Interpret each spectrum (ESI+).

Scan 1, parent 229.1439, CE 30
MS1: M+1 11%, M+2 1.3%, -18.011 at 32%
147.1170 (999, C11H15+ loss of CH6O4), 229.1436 (877, C12H21O4+ (precursor)), 165.1275 (479, C11H17O+ loss of CH2O2 + H2O), 81.0702 (346, C6H9+ loss of C6H12O4), 123.1169 (341, C9H15+ loss of C3H6O4), 193.1229 (299, C12H17O2+ loss of 2 H2O), 119.0859 (219, C9H11+ loss of C3H10O4), 175.1117 (209, C12H15O+ loss of 3 H2O), 107.0856 (195, C8H11+ loss of C4H10O4), 157.1018 (188, C12H13+ loss of H8O4)
Interpretation: Tentatively the lipid FA 12:2;O2 (C12H20O4, [M+H]+). (p = 0.57). RT = 8.3 min

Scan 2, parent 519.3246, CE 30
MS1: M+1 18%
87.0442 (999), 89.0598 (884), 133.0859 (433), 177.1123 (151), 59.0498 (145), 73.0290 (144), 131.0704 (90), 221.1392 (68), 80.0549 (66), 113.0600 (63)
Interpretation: By mass alone: 131.0704 C6H11O3+, 113.0600 C6H9O2+, 89.0598 C4H9O2+, 87.0442 C4H7O2+, 73.0290 C3H5O2+, 59.0498 C3H7O+. RT = 8.4 min

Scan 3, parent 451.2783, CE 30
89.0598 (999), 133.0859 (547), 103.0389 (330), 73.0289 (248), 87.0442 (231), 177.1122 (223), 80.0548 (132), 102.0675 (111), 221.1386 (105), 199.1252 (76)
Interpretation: By mass alone: 103.0389 C4H7O3+, 89.0598 C4H9O2+, 87.0442 C4H7O2+, 73.0289 C3H5O2+. The spectrum may be mixed. RT = 8.4 min

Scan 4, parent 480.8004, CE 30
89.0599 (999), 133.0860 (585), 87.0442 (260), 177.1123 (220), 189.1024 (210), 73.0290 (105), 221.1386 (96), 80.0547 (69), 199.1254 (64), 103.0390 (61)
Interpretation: By mass alone: 103.0390 C4H7O3+, 89.0599 C4H9O2+, 87.0442 C4H7O2+, 73.0290 C3H5O2+. The spectrum may be mixed. RT = 8.4 min

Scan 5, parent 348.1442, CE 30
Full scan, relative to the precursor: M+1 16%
295.0969 (999, C18H15O4+ loss of 2 H2O + NH3), 117.0547 (574, C5H9O3+), 89.0599 (401, C4H9O2+), 59.0499 (304, C3H7O+), 313.1073 (284, C18H17O5+ loss of H2O + NH3), 267.1014 (278, C17H15O3+ loss of CH7NO3), 133.0862 (240), 67.9658 (169), 73.0290 (142, C3H5O2+), 249.0915 (118, C17H13O2+ loss of CH9NO4)
Interpretation: Best ion formula, uncertain: C18H22NO6+. (p = 0.75). RT = 8.4 min

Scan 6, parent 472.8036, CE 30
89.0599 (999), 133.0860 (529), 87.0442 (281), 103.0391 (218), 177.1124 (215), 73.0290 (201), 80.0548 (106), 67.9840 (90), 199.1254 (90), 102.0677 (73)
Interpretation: By mass alone: 103.0391 C4H7O3+, 89.0599 C4H9O2+, 87.0442 C4H7O2+, 73.0290 C3H5O2+. The spectrum may be mixed. RT = 8.4 min

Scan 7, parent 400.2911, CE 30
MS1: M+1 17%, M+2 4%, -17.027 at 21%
59.0498 (999, C3H7O+), 117.0911 (387, C6H13O2+), 383.2650 (359, C18H39O8+ loss of NH3), 89.0600 (256, C4H9O2+), 175.1328 (160, C9H19O3+), 133.0859 (144), 151.0966 (81, C6H15O4+), 209.1387 (69, C9H21O5+ loss of C9H21NO3), 57.0341 (63, C3H5O+), 73.0290 (60, C3H5O2+)
Interpretation: Ion C18H42NO8+, likely [M+NH4]+ of C18H38O8; structure open. (p = 0.90). RT = 8.4 min.
Structure candidates for C18H38O8 [M+NH4]+, most likely first: CC(CO)OCC(C)OCC(C)OCC(C)OCCOCCOCCO (in silico), p=0.17 | none of these, p=0.83

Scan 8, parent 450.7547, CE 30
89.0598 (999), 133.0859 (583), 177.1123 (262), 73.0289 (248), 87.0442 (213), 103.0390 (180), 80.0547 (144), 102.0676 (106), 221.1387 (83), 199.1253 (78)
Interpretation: By mass alone: 103.0390 C4H7O3+, 89.0598 C4H9O2+, 87.0442 C4H7O2+, 73.0289 C3H5O2+. The spectrum may be mixed. RT = 8.4 min

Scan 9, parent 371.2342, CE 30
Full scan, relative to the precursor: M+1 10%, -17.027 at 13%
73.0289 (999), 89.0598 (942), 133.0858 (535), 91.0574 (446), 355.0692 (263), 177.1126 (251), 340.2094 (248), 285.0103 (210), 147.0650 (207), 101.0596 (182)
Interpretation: By mass alone: 101.0596 C5H9O2+, 89.0598 C4H9O2+, 73.0289 C3H5O2+. RT = 8.4 min

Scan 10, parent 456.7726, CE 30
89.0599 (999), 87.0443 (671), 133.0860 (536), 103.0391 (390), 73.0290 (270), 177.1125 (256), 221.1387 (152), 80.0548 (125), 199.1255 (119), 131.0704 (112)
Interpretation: By mass alone: 131.0704 C6H11O3+, 103.0391 C4H7O3+, 89.0599 C4H9O2+, 87.0443 C4H7O2+, 73.0290 C3H5O2+. The spectrum may be mixed. RT = 8.4 min

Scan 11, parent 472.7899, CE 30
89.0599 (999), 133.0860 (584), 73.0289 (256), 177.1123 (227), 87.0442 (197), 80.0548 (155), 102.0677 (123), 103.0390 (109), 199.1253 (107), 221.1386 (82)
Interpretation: By mass alone: 103.0390 C4H7O3+, 89.0599 C4H9O2+, 87.0442 C4H7O2+, 73.0289 C3H5O2+. The spectrum may be mixed. RT = 8.5 min

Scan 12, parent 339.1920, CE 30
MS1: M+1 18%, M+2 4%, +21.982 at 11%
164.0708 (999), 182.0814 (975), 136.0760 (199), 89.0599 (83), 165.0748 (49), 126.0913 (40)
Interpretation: By mass alone: 136.0760 C8H10NO+, 89.0599 C4H9O2+. Candidate ion formulas, none certain: C17H27N2O5+ (92% of fragment height). RT = 8.5 min

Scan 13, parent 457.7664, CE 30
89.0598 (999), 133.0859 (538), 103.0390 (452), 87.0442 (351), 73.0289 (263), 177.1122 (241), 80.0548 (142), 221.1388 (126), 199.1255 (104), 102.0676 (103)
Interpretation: By mass alone: 103.0390 C4H7O3+, 89.0598 C4H9O2+, 87.0442 C4H7O2+, 73.0289 C3H5O2+. The spectrum may be mixed. RT = 8.5 min

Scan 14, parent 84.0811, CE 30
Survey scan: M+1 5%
84.0810 (999, C5H10N+ (precursor)), 56.0502 (516, C3H6N+ loss of C2H4), 67.0173 (38)
Interpretation: Ion C5H10N+, likely [M+H]+ of C5H9N; structure open. (p = 0.86). RT = 8.5 min.
Structure candidates, most likely first: Pentanenitrile, CCCCC#N as [M+H]+, p=0.08 | Prolinol, OCC1CCCN1 as [M+H-H2O]+, p=0.03 | none of these, p=0.89

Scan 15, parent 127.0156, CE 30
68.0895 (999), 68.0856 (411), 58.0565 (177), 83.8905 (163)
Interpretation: Best ion formula, uncertain: C2H8O4P+. Some main peaks are unassigned, so the spectrum may be mixed. RT = 8.5 min

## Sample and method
MS platform: Thermo Scientific Q Exactive Plus
MassIVE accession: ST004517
